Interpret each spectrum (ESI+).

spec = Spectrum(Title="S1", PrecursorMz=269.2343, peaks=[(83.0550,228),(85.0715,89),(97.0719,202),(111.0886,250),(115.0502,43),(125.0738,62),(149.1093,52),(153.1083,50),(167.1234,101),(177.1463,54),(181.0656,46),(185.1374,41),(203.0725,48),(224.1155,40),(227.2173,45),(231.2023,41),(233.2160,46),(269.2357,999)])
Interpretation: No confident formula. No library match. Eluted at 448 s.

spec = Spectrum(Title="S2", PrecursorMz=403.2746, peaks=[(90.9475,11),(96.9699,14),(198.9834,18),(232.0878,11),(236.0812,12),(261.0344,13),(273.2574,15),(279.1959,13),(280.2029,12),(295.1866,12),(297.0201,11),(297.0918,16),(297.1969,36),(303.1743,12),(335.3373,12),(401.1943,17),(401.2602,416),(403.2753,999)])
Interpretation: Tentative formulas, best first: C27H35N2O+ 0.09. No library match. Eluted at 410 s.

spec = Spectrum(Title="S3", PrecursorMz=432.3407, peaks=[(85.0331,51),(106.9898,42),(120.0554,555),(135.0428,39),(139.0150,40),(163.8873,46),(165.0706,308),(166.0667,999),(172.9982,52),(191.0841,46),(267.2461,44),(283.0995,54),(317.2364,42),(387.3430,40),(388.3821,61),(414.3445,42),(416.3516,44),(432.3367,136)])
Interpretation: Small ions: 165.0706 C13H9+, 120.0554 C6H6N3+. No confident formula. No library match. Eluted at 473 s.

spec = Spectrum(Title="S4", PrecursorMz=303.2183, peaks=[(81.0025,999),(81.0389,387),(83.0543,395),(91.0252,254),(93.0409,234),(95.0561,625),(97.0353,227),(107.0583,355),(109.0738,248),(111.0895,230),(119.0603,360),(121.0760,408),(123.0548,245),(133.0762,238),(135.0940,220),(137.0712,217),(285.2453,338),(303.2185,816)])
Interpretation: Small ions: 133.0762 C8H9N2+, 121.0760 C7H9N2+, 119.0603 C7H7N2+. No confident formula. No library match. Eluted at 427 s.

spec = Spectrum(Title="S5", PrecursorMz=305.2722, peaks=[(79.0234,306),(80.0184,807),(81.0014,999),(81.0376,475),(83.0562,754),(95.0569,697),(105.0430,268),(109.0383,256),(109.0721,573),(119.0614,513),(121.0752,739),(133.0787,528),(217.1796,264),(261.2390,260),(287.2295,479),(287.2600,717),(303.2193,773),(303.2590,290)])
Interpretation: Mass differences fit H2O to 287.2600. No confident formula. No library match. Eluted at 426 s.

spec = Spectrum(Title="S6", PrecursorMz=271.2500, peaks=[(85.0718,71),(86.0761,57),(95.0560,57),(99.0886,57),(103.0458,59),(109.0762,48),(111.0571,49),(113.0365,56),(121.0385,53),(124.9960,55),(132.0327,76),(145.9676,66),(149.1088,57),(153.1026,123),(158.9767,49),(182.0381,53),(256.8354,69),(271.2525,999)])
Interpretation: No confident formula. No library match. Eluted at 458 s.

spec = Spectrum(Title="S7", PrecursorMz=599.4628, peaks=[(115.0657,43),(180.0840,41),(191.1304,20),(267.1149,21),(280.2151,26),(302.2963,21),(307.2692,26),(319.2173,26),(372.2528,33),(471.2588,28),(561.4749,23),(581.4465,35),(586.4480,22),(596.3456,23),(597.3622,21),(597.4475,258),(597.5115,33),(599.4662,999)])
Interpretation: No confident formula. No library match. Eluted at 508 s.

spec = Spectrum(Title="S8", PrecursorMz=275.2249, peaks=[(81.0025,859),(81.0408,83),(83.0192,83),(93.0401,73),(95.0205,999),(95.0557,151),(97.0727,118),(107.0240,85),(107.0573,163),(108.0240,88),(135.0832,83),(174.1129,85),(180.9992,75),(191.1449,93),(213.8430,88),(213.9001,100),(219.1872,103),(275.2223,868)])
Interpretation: No confident formula. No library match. Eluted at 412 s.

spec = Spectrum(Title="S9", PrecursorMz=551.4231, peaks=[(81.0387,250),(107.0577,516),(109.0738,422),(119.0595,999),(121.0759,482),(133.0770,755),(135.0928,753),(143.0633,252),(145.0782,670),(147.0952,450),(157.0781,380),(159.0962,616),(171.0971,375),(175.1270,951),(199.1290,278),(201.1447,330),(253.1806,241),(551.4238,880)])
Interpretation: Small ions: 121.0759 C7H9N2+, 119.0595 C7H7N2+. No confident formula. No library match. Eluted at 491 s.

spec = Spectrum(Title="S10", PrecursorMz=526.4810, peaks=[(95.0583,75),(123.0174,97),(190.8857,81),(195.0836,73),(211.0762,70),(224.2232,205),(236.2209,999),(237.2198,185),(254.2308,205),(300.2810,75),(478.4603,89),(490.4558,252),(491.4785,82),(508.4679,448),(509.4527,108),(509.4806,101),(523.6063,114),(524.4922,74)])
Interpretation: Mass differences fit NH3 to 509.4527, H2O to 508.4679, 2 H2O to 490.4558. No confident formula. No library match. Eluted at 531 s.

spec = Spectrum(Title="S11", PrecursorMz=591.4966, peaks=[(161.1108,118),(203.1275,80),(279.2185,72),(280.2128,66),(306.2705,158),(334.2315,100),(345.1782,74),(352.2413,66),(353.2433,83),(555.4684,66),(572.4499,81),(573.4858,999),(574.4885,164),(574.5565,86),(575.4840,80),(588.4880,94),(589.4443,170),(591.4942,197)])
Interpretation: Tentative formulas, best first: C32H67N2O7+ 0.89. If right, neutral C32H66N2O7, [M+H]+. If C32H67N2O7+: peaks explained: 573.4858 C32H65N2O6+, 280.2128 C13H30NO5+, 203.1275 C10H19O4+. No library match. Eluted at 519 s.

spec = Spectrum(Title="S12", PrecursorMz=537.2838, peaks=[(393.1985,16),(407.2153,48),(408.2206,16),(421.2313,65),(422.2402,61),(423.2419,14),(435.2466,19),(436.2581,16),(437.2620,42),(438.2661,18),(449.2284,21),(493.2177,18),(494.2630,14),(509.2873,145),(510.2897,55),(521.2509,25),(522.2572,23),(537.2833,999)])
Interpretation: Mass differences fit CO to 509.2873. Tentative formulas, best first: C27H41N2O9+ 0.11. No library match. Eluted at 424 s.

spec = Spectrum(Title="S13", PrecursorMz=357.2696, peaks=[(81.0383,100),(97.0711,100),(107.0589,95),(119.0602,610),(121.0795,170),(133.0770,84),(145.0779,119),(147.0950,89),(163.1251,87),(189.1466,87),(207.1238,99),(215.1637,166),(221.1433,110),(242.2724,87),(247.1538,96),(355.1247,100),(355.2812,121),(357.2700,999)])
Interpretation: Small ions: 119.0602 C7H7N2+. No confident formula. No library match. Eluted at 410 s.

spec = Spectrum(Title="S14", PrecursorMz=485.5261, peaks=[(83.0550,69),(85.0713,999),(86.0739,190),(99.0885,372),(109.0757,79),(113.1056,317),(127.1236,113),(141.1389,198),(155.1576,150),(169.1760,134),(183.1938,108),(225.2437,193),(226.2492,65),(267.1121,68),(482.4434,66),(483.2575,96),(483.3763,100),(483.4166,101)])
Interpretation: Small ions: 141.1389 C8H17N2+, 127.1236 C7H15N2+, 109.0757 C6H9N2+. No confident formula. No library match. Eluted at 469 s.

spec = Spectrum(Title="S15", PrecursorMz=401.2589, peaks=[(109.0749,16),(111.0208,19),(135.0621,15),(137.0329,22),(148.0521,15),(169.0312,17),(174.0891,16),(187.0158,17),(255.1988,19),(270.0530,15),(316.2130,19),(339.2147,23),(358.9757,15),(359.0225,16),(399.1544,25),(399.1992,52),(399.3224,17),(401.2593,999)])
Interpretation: Mass differences fit C6H10O4 to 255.1988. No confident formula. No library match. Eluted at 457 s.

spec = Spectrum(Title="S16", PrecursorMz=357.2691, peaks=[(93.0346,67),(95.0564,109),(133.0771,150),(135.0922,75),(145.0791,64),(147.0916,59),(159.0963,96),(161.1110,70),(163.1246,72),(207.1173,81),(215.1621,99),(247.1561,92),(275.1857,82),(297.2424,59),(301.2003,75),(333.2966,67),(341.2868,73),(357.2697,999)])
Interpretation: Small ions: 147.0916 C9H11N2+. No confident formula. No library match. Eluted at 462 s.

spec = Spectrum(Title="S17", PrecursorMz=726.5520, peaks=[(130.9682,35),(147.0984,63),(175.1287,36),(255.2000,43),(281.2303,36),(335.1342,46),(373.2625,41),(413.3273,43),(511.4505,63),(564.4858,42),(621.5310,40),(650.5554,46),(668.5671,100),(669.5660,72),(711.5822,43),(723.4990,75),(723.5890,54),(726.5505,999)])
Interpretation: The ion is C39H77NNaO9+. This ion alone may not settle the call. Eluted at 513 s.

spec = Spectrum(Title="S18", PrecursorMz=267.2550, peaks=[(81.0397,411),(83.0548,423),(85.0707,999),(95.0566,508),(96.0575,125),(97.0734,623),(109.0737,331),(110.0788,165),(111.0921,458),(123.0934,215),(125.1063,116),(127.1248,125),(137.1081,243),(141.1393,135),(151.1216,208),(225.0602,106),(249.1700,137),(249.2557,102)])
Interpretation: Small ions: 141.1393 C8H17N2+, 137.1081 C8H13N2+, 111.0921 C6H11N2+. No confident formula. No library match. Eluted at 480 s.

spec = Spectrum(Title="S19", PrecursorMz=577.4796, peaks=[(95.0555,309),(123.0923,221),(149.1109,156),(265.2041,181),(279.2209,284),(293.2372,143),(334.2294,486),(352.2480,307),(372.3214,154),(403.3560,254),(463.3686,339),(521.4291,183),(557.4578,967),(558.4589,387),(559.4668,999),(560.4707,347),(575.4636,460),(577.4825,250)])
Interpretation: Mass differences fit H2O to 559.4668. Small ions: 123.0923 C7H11N2+. No confident formula. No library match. Eluted at 503 s.

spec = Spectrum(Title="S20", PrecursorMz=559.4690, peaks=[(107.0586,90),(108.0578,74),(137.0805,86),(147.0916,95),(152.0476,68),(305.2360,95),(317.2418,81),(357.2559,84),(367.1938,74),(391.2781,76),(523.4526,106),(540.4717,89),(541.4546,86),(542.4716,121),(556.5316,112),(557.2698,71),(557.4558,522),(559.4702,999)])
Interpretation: Mass differences fit H2O to 541.4546. Small ions: 147.0916 C9H11N2+. No confident formula. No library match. Eluted at 522 s.

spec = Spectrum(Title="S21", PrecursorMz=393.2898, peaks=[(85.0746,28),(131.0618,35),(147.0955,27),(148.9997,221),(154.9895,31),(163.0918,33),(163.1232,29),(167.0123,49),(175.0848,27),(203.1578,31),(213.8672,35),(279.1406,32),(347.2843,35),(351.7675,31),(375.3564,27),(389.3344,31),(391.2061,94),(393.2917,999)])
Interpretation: Small ions: 163.1232 C10H15N2+. No confident formula. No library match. Eluted at 489 s.

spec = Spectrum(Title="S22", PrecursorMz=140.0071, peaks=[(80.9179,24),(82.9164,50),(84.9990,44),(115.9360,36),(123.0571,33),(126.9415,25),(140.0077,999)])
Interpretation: Likely inorganic or metal-containing ion. Estimated probability 0.65. Eluted at 539 s.

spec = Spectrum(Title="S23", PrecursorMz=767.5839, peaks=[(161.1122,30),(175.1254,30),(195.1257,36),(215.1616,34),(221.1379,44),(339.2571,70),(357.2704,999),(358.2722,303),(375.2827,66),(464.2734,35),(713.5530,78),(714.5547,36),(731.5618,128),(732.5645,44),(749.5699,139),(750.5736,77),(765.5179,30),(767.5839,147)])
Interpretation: Mass differences fit H2O to 749.5699, 2 H2O to 731.5618. No confident formula. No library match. Eluted at 477 s.

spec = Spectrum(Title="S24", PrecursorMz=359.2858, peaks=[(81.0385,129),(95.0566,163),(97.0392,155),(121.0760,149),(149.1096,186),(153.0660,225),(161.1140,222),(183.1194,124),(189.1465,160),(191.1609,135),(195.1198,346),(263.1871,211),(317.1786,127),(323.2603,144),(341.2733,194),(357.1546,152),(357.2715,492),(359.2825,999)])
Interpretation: Mass differences fit H2O to 341.2733. Small ions: 153.0660 C7H9N2O2+, 121.0760 C7H9N2+, 97.0392 C4H5N2O+. No confident formula. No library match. Eluted at 498 s.

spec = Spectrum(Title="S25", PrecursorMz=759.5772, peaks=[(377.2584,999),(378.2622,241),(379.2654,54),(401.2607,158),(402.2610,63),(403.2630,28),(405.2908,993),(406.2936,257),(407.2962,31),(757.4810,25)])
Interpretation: Tentative formulas, best first: C41H79N2O10+ 0.20. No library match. Eluted at 422 s.

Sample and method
Sample origin: Homo sapiens
Mass spectrometer: maXis
Study design: Evaluation of a fecal sampling kit by LC-MS, comparing swab storage solutions of 95% versus 100% ethanol. Kit components (swabs, solutions) and solvents were run as blanks alongside human fecal swab samples.
This injection: material: feces on swab; treatment: storage in 95% ethanol
Title: 20200205 FecalKit LCMS Evaluation
